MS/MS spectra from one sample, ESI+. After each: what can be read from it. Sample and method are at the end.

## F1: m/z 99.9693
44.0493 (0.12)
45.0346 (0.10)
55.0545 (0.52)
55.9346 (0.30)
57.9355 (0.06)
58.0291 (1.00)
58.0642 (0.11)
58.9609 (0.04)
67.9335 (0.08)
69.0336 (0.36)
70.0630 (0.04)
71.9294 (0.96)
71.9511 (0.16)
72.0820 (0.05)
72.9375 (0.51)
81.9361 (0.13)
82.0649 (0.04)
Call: No formula scored well. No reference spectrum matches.

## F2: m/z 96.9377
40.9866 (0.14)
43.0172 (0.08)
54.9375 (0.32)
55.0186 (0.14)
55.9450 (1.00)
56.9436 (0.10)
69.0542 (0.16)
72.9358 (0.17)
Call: Likely inorganic or metal-containing ion. (p = 0.80).

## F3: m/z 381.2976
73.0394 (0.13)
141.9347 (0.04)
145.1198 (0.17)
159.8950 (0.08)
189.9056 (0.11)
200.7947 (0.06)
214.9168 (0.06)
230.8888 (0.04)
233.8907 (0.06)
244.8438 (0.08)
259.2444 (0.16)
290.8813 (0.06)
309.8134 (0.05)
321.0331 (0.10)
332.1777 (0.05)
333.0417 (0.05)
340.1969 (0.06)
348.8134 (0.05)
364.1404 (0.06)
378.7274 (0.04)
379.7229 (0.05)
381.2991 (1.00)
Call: By mass alone: 73.0394 C2H5N2O+. No formula scored well. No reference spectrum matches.

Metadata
Organism or sample type: Homo sapiens
Acquired on: 6545 Q-TOF LC/MS
This injection: dose: 15 uL injection
Title: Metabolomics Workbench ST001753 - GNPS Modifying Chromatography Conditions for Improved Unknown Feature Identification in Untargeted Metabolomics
